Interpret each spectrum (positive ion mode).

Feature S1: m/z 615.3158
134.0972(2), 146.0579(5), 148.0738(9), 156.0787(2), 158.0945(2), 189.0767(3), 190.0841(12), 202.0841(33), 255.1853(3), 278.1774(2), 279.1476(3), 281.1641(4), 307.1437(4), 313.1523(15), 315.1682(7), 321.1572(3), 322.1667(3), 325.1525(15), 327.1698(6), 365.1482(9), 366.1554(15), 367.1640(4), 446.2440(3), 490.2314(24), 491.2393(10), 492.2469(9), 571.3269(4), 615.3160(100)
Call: C33H44N4NaO6+; most likely C33H44N4O6 as [M+Na]+. No structure assigned. Elutes at 5.8 min.
Possible structures for C33H44N4O6 [M+Na]+ (probability): 47% Urobilinogen, CCC1=C(C)C(Cc2[nH]c(Cc3[nH]c(CC4NC(=O)C(C)=C4CC)c(C)c3CCC(=O)O)c(CCC(=O)O)c2C)NC1=O; 4% CCC1=C(C)C(Cc2[nH]c(Cc3[nH]c(CC4NC(=O)C(CC)=C4C)c(C)c3CCC(=O)O)c(CCC(=O)O)c2C)NC1=O; 4% CCC1=C(C)C(Cc2[nH]c(Cc3[nH]c(CC4NC(=O)C(C)C4CC)c(C)c3CCC(=O)O)c(CCC(=O)O)c2C)=NC1=O; 45% other
Assigned peaks: 134.0972: C9H12N+; 146.0579: C7H9NNaO+; 148.0738: C7H11NNaO+; 156.0787: C9H11NNa+; 158.0945: C9H13NNa+; 189.0767: C8H13O5+; 190.0841: C9H13NNaO2+; 202.0841: C10H13NNaO2+; 255.1853: C17H23N2+; 279.1476: C16H20N2NaO+; 281.1641: C16H22N2NaO+; 322.1667: C17H24NO5+; 327.1698: C17H24N2NaO3+; 490.2314: C26H33N3NaO5+; 491.2393: C26H34N3NaO5+•; 492.2469: C26H35N3NaO5+; 571.3269: C32H44N4NaO4+ (CO2 lost); 615.3160: precursor

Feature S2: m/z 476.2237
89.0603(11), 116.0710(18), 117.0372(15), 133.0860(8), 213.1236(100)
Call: Best ion formula, uncertain: C24H34N3O5S+. Likely class: Polypeptides. Elutes at 5.8 min.
Assigned peaks: 116.0710: C5H10NO2+; 117.0372: C5H9OS+; 213.1236: C10H17N2O3+

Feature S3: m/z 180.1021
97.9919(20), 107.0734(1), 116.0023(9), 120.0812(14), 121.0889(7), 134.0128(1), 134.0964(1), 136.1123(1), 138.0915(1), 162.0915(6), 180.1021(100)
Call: Best ion formula, uncertain: C10H14NO2+. Elutes at 5.9 min.

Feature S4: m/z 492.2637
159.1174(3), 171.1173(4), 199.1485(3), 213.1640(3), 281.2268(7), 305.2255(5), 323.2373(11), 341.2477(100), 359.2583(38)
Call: C23H42NO8S+; most likely C23H38O8S as [M+NH4]+. No structure assigned. Elutes at 6.0 min.

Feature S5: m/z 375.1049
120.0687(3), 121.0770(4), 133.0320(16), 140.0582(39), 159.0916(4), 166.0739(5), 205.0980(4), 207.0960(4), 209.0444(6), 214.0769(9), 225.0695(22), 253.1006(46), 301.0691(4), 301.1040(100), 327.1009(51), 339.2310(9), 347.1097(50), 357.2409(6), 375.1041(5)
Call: C15H23N2O5S2+; most likely C15H22N2O5S2 as [M+H]+. No structure assigned. Likely class: Carboxylic acids and derivatives. Elutes at 6.0 min.
Assigned peaks: 121.0770: C7H9N2+; 133.0320: C5H9O2S+; 140.0582: C6H8N2O2+•; 205.0980: C11H13N2O2+; 207.0960: C11H15N2S+; 209.0444: C10H9O5+; 225.0695: C10H13N2O2S+; 253.1006: C12H17N2O2S+; 301.1040: C13H21N2O2S2+ (C2H2O3 lost); 327.1009: C14H19N2O5S+ (CH4S lost); 347.1097: C14H23N2O4S2+ (CO lost); 375.1041: precursor

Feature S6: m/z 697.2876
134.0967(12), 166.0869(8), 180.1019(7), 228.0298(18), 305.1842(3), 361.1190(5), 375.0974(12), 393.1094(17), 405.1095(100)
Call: Small ions: 134.0967 C9H12N+. Tentative formulas, best first: C38H41N4O9+, score 0.12. Elutes at 6.0 min.

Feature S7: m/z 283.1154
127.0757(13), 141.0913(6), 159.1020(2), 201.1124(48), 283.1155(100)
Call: Best ion formula, uncertain: C12H20NaO6+. Elutes at 6.1 min.
Possible structures for C12H20O6 [M+Na]+ (probability): 10% COC1(C)CC(OC(C)=O)OC(C)C1OC(C)=O; 7% 2,2-bis(acetyloxymethyl)butyl acetate, CCC(COC(C)=O)(COC(C)=O)COC(C)=O; 83% other
Assigned peaks: 127.0757: C7H11O2+; 141.0913: C8H13O2+; 159.1020: C8H15O3+; 201.1124: C10H17O4+ (C2H3NaO2 lost); 283.1155: precursor

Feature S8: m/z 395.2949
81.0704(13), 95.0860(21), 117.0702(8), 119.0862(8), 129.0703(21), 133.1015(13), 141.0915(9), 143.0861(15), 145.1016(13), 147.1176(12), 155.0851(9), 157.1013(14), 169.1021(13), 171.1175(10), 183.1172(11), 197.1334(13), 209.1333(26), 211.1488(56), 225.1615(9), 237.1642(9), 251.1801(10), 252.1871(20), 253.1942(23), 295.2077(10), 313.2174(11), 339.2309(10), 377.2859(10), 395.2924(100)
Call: Losses from the precursor: H2O to 377.2859. Small ions: 171.1175 C13H15+, 169.1021 C13H13+, 157.1013 C12H13+, 147.1176 C11H15+, 145.1016 C11H13+, 143.0861 C11H11+, 141.0915 C8H13O2+, 133.1015 C10H13+, 129.0703 C10H9+, 119.0862 C9H11+, 117.0702 C9H9+, 95.0860 C7H11+, 81.0704 C6H9+. Elutes at 6.2 min.

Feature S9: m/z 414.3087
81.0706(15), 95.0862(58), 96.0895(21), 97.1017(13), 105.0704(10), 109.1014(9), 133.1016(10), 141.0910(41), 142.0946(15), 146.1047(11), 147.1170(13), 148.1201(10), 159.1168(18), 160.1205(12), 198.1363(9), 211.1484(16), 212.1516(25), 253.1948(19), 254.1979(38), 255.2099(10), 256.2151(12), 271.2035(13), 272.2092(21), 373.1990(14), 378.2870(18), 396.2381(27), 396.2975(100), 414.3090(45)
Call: Best ion formula, uncertain: C27H41O3+. What was isolated is the M+1 isotope of that ion. Elutes at 6.3 min.

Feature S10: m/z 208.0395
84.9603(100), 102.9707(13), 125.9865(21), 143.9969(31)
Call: Reads as calcium adduct ion (CaC7H10N3O2+). Elutes at 6.3 min.

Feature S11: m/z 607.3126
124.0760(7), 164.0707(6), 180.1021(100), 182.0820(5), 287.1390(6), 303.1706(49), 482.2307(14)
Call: C33H43N4O7+; most likely C33H42N4O7 as [M+H]+. No structure assigned. Elutes at 6.3 min.
Assigned peaks: 124.0760: C7H10NO+; 164.0707: C9H10NO2+; 180.1021: C10H14NO2+; 182.0820: C9H12NO3+; 287.1390: C16H19N2O3+; 303.1706: C17H23N2O3+; 482.2307: C26H32N3O6+

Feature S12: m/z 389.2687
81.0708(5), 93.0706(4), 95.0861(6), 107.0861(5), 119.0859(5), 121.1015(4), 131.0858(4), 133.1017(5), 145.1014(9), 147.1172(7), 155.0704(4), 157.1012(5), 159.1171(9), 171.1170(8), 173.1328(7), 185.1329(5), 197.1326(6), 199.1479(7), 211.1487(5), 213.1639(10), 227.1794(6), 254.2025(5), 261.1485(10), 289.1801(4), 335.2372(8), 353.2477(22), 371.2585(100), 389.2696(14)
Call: Ion formula C24H37O4+; adduct and structure open. This scan alone may not settle the call. Elutes at 6.5 min.
Assigned peaks: 81.0708: C6H9+; 93.0706: C7H9+; 95.0861: C7H11+; 107.0861: C8H11+; 119.0859: C9H11+; 131.0858: C10H11+; 133.1017: C10H13+; 145.1014: C11H13+; 147.1172: C11H15+; 155.0704: C8H11O3+; 157.1012: C12H13+; 159.1171: C12H15+; 171.1170: C13H15+; 173.1328: C13H17+; 185.1329: C14H17+; 197.1326: C15H17+; 199.1479: C15H19+; 211.1487: C16H19+; 213.1639: C16H21+; 227.1794: C17H23+; 261.1485: C16H21O3+; 335.2372: C24H31O+ (3 H2O lost); 353.2477: C24H33O2+ (2 H2O lost); 371.2585: C24H35O3+ (H2O lost); 389.2696: precursor

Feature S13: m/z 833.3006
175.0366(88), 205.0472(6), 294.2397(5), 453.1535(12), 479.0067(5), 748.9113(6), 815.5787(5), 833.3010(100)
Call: C42H50NaO16+; most likely C42H50O16 as [M+Na]+. No structure assigned. Elutes at 6.5 min.
Possible structures for C42H50O16 [M+Na]+ (probability): 22% COc1cc(C(O)C(CO)Oc2c(OC)cc(C3OCC4C(c5cc(OC)c(OC(CO)C(O)c6ccc(O)c(OC)c6)c(OC)c5)OCC34)cc2OC)ccc1O; 6% COc1cc(C(O)C(CO)Oc2ccc(C(O)C(CO)Oc3c(OC)cc(C4OCC5C(c6cc(OC)c(O)c(OC)c6)OCC45)cc3OC)cc2OC)ccc1O; 5% COc1cc(C(O)C(CO)Oc2c(OC)cc(C(O)C(CO)Oc3c(OC)cc(C4Oc5c(OC)cc(C=CCO)cc5C4CO)cc3OC)cc2OC)ccc1O; 4% COc1cc(C(O)C(CO)Oc2c(OC)cc(C3OCC4C(c5cc(OC)c(OC(CO)C(O)c6cccc(O)c6OC)c(OC)c5)OCC34)cc2OC)ccc1O; 63% other
Assigned peaks: 175.0366: C8H8NaO3+; 205.0472: C9H10NaO4+; 453.1535: C23H26NaO8+; 479.0067: C17H12NaO15+; 833.3010: precursor

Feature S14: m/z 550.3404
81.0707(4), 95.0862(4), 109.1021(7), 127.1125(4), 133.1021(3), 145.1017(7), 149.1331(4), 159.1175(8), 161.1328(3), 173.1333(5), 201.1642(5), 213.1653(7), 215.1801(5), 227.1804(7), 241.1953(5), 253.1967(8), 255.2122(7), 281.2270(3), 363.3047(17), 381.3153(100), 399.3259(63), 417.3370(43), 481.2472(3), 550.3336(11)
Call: C27H52NO8S+; most likely C27H48O8S as [M+NH4]+. No structure assigned. Elutes at 6.7 min.

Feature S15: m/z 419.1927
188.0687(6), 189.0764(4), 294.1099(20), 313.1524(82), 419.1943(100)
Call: Best ion formula, uncertain: C23H28N2NaO4+. Elutes at 6.8 min.
Assigned peaks: 188.0687: C9H11NNaO2+; 294.1099: C16H17NNaO3+; 313.1524: C16H22N2NaO3+; 419.1943: precursor

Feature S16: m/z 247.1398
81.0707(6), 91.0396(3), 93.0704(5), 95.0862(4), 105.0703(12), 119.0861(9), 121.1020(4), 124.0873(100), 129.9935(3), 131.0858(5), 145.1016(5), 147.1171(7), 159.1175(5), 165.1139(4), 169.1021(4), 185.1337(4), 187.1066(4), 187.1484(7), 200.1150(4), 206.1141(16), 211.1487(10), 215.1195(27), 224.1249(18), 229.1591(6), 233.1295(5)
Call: Best ion formula, uncertain: C9H19N4O4+. This spectrum alone may not be enough to confirm it. Elutes at 6.9 min.
Assigned peaks: 81.0707: C6H9+; 93.0704: C7H9+; 124.0873: C6H10N3+; 165.1139: C8H13N4+ (CH6O4 lost); 206.1141: C7H16N3O4+ (C2H3N lost)

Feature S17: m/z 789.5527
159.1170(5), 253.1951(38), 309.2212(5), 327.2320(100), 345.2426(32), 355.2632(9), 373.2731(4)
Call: Best ion formula, uncertain: C46H77O10+. This scan alone may not settle the call. Elutes at 6.9 min.
Possible structures for C23H38O5 [2M+H]+ (probability): 30% Norcholic acid, CC(CC(=O)O)C1CCC2C3C(O)CC4CC(O)CCC4(C)C3CC(O)C12C; 12% Noravicholic acid, CC(CC(=O)O)C1C(O)CC2C3C(O)CC4CC(O)CCC4(C)C3CCC21C; 58% other
Assigned peaks: 159.1170: C12H15+; 253.1951: C19H25+; 309.2212: C22H29O+; 327.2320: C22H31O2+; 345.2426: C22H33O3+; 355.2632: C24H35O2+

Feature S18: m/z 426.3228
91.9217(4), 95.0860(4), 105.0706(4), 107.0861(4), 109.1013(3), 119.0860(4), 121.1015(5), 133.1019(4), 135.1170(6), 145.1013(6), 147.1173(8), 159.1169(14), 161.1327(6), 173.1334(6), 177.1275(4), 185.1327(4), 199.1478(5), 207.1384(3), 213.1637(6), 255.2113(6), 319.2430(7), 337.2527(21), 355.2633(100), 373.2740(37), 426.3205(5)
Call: [M+NH4]+ of C24H40O5; best candidate, uncertain: Muricholic acid, CC(CCC(=O)O)C1CCC2C3C(O)C(O)C4CC(O)CCC4(C)C3CCC12C. Elutes at 6.9 min.
Possible structures for C24H40O5 [M+NH4]+ (probability): 62% Muricholic acid, CC(CCC(=O)O)C1CCC2C3C(O)C(O)C4CC(O)CCC4(C)C3CCC12C; 5% CC(CCC(=O)O)C1CCC2C3C(O)CC4CC(O)CCC4(C)C3C(O)CC12C; 33% other
Assigned peaks: 95.0860: C7H11+; 121.1015: C9H13+; 135.1170: C10H15+; 145.1013: C11H13+; 147.1173: C11H15+; 159.1169: C12H15+; 161.1327: C12H17+; 173.1334: C13H17+; 185.1327: C14H17+; 199.1478: C15H19+; 213.1637: C16H21+; 337.2527: C24H33O+ (H11NO4 lost); 355.2633: C24H35O2+ (H9NO3 lost); 373.2740: C24H37O3+ (2 H2O + NH3 lost); 426.3205: precursor

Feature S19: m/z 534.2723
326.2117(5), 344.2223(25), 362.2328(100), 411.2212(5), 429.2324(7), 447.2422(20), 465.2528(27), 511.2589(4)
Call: Unassigned. Elutes at 6.9 min.

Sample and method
Species: Mus musculus
Mass spectrometer: Q Exactive
Preparation in this study: Microflow LC on a Q Exactive.
Study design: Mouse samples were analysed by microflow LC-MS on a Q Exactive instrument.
Sample: method: microflow LC, Q Exactive
Data set: 07192021 samples QE data
Tags: mouse
MassIVE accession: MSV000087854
